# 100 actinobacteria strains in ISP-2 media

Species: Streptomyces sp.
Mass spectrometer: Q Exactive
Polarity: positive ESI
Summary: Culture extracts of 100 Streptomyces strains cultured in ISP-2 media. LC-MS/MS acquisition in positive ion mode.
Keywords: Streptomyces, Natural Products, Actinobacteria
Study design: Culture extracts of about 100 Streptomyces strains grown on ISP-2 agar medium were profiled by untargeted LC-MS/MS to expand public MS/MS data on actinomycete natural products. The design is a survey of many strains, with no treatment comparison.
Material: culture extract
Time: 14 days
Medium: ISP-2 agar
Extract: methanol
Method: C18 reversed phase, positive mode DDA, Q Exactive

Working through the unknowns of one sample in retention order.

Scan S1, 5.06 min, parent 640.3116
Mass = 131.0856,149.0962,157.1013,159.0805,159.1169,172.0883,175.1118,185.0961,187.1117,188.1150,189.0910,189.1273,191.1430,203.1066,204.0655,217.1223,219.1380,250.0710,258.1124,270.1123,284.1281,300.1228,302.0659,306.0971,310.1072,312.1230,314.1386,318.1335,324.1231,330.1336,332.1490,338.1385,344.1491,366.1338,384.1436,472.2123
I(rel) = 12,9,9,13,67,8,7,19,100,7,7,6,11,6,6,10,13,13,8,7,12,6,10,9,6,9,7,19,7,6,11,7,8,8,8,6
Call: By mass alone: 159.1169 C12H15+, 157.1013 C12H13+, 149.0962 C10H13O+, 131.0856 C10H11+. Formula candidates: C35H46NO10+ 0.45.

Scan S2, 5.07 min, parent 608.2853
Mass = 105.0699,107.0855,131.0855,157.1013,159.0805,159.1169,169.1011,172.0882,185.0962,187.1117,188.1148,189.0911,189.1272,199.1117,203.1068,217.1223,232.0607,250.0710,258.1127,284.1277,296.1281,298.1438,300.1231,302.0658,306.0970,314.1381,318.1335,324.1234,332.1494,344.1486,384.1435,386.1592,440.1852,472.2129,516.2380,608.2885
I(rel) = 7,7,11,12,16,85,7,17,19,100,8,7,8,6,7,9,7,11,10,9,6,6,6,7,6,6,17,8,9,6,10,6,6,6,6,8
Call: Formula candidates: C34H42NO9+ 0.52. If C34H42NO9+: peaks explained: 516.2380 C31H34NO6+, 472.2129 C29H30NO5+, 386.1592 C21H24NO6+, 384.1435 C21H22NO6+, 344.1486 C19H22NO5+, 332.1494 C18H22NO5+, 324.1234 C19H18NO4+, 318.1335 C17H20NO5+, 314.1381 C18H20NO4+, 306.0970 C15H16NO6+, 302.0658 C15H12NO6+, 300.1231 C17H18NO4+, 298.1438 C18H20NO3+, 296.1281 C18H18NO3+, 284.1277 C17H18NO3+, 258.1127 C15H16NO3+, 250.0710 C12H12NO5+, 232.0607 C12H10NO4+, 217.1223 C14H17O2+, 203.1068 C13H15O2+, 199.1117 C14H15O+, 189.1272 C13H17O+, 189.0911 C12H13O2+, 187.1117 C13H15O+, 185.0962 C13H13O+, 169.1011 C13H13+, 159.1169 C12H15+, 159.0805 C11H11O+, 157.1013 C12H13+, 131.0855 C10H11+, 107.0855 C8H11+, 105.0699 C8H9+.

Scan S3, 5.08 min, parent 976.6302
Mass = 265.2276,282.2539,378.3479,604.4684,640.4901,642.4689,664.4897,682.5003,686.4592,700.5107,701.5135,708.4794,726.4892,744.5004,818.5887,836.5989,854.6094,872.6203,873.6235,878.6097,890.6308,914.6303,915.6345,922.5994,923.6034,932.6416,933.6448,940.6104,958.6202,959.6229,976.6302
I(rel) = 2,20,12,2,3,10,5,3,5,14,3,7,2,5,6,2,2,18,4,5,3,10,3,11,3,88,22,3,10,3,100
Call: Neutral losses: H2O to 958.6202, CO2 to 932.6416, 3 H2O to 922.5994.

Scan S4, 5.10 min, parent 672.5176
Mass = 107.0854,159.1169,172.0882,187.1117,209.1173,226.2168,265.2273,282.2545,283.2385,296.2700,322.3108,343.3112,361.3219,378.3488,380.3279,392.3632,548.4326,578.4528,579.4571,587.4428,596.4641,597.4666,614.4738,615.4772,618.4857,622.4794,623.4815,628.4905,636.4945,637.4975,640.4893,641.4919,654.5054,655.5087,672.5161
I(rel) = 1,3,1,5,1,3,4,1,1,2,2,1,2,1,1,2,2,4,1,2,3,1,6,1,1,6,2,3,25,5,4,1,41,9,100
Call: Neutral losses: H2O to 654.5054, 2 H2O to 636.4945. By mass alone: 159.1169 C12H15+.

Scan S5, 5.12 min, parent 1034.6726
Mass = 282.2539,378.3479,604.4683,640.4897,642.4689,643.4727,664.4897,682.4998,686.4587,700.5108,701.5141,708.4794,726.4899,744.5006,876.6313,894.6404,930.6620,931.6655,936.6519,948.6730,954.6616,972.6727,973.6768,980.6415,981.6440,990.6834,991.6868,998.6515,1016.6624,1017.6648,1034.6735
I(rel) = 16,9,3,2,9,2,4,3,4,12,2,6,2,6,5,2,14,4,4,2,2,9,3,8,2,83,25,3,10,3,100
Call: Neutral losses: H2O to 1016.6624, CO2 to 990.6834.

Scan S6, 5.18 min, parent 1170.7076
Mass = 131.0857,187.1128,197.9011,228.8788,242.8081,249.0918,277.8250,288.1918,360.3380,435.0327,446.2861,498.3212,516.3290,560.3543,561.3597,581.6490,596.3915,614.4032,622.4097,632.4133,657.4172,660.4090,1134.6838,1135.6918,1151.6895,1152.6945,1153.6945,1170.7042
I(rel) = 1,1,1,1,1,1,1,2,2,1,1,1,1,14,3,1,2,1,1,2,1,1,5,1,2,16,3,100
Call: Neutral losses: H2O to 1152.6945, 2 H2O to 1134.6838. By mass alone: 131.0857 C10H11+.

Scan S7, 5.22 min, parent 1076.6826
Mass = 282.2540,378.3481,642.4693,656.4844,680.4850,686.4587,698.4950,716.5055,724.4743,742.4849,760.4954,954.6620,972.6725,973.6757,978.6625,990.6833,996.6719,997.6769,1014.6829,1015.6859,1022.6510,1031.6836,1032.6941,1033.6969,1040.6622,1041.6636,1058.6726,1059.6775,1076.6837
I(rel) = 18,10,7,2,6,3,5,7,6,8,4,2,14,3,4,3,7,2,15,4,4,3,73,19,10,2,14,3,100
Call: Ion formula probably C54H98N3O18+. (p = 0.61).
Assigned peaks: 282.2540 C16H32N3O+; 378.3481 C23H44N3O+; 680.4850 C37H66N3O8+; 686.4587 C35H64N3O10+; 698.4950 C37H68N3O9+; 716.5055 C37H70N3O10+; 724.4743 C38H66N3O10+; 742.4849 C38H68N3O11+; 760.4954 C38H70N3O12+; 972.6725 C51H94N3O14+; 978.6625 C53H92N3O13+; 996.6719 C53H94N3O14+; 1014.6829 C53H96N3O15+; 1022.6510 C54H92N3O15+; 1032.6941 C53H98N3O16+; 1040.6622 C54H94N3O16+; 1058.6726 C54H96N3O17+; 1076.6837 C54H98N3O18+ (precursor)

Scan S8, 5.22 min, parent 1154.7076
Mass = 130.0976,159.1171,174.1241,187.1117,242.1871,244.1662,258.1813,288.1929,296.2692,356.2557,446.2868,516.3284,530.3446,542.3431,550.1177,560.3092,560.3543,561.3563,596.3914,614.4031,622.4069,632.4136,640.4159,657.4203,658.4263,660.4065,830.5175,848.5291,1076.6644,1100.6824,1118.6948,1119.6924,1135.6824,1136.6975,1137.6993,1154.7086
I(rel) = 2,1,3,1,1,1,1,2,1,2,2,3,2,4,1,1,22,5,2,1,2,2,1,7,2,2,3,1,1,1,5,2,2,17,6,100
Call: Likely formula C63H99N3O16 ([M+H]+, ion C63H100N3O16+). (p = 0.73).
Assigned peaks: 130.0976 C5H12N3O+; 159.1171 C12H15+; 174.1241 C7H16N3O2+; 187.1117 C13H15O+; 242.1871 C12H24N3O2+; 258.1813 C12H24N3O3+; 296.2692 C17H34N3O+; 446.2868 C21H40N3O7+; 640.4159 C33H58N3O9+; 660.4065 C32H58N3O11+; 1076.6644 C57H94N3O16+; 1100.6824 C63H94N3O13+; 1118.6948 C63H96N3O14+; 1136.6975 C63H98N3O15+; 1154.7086 C63H100N3O16+ (precursor)

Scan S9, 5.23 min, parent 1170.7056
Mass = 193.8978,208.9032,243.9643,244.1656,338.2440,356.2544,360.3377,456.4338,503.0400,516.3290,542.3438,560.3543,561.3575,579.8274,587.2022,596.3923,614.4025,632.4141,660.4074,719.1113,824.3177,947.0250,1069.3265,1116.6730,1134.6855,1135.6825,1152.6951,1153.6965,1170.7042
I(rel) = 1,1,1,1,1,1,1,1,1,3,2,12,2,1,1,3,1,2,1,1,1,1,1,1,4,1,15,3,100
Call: Neutral losses: H2O to 1152.6951, 2 H2O to 1134.6855.

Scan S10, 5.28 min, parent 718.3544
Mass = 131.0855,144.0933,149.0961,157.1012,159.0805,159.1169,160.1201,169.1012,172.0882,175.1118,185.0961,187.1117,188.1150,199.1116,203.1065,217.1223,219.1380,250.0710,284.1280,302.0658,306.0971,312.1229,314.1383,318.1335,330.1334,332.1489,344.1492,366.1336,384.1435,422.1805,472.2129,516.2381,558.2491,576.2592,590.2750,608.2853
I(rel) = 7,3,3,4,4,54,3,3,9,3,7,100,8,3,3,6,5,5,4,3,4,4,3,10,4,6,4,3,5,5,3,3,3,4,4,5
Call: By mass alone: 159.1169 C12H15+, 131.0855 C10H11+.

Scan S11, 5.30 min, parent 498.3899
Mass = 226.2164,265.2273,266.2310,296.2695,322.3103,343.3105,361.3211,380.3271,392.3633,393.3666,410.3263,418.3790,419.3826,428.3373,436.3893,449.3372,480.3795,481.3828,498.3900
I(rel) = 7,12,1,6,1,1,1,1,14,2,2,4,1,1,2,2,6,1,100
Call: Ion formula probably C27H52N3O5+. (p = 0.81).
Assigned peaks: 226.2164 C14H28NO+; 265.2273 C16H29N2O+; 296.2695 C17H34N3O+; 322.3103 C21H40NO+; 361.3211 C23H41N2O+; 380.3271 C22H42N3O2+; 392.3633 C24H46N3O+; 410.3263 C24H44NO4+; 418.3790 C26H48N3O+; 428.3373 C24H46NO5+; 436.3893 C26H50N3O2+; 449.3372 C26H45N2O4+; 480.3795 C27H50N3O4+; 498.3900 C27H52N3O5+ (precursor)

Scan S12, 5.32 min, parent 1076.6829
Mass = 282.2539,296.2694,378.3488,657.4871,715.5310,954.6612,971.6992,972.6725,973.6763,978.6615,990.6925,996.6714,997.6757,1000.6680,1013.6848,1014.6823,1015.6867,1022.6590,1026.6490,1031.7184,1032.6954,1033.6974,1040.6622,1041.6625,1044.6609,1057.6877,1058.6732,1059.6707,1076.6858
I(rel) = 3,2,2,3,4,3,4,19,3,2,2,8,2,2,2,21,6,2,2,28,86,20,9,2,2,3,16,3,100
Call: Ion formula probably C54H98N3O18+. (p = 0.61).
Assigned peaks: 715.5310 C35H75N2O12+; 954.6612 C51H92N3O13+; 972.6725 C51H94N3O14+; 996.6714 C53H94N3O14+; 1014.6823 C53H96N3O15+; 1032.6954 C53H98N3O16+; 1040.6622 C54H94N3O16+; 1058.6732 C54H96N3O17+; 1076.6858 C54H98N3O18+ (precursor)

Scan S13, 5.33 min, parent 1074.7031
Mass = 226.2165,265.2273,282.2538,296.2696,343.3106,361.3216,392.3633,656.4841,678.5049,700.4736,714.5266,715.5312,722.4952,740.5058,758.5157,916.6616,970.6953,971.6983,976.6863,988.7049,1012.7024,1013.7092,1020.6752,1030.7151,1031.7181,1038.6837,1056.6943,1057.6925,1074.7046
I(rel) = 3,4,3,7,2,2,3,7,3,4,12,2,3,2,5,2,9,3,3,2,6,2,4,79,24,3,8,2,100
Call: Neutral losses: H2O to 1056.6943, CO2 to 1030.7151.

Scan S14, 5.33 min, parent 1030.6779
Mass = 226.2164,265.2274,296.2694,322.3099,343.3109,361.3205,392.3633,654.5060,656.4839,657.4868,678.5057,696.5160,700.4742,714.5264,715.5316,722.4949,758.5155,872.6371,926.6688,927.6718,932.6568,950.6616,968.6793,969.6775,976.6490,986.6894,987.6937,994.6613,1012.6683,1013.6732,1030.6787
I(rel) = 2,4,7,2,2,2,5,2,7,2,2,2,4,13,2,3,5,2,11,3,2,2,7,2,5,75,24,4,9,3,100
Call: Neutral losses: H2O to 1012.6683, CO2 to 986.6894.

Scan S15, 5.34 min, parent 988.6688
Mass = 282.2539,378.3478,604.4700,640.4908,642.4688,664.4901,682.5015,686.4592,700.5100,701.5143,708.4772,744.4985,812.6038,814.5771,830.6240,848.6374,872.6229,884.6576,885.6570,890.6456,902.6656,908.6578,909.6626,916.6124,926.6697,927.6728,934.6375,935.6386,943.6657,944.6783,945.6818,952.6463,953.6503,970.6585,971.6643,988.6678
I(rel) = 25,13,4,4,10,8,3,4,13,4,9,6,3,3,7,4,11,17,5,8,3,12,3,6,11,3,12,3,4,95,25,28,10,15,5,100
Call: Neutral losses: H2O to 970.6585, 2 H2O to 952.6463, CO2 to 944.6783, 3 H2O to 934.6375.

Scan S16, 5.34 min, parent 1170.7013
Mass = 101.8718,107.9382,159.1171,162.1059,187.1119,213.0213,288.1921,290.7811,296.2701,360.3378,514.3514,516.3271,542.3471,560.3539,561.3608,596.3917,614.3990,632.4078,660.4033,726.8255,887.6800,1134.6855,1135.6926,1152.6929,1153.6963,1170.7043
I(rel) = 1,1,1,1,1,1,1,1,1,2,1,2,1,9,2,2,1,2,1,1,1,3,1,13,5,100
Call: Neutral losses: H2O to 1152.6929. By mass alone: 159.1171 C12H15+.
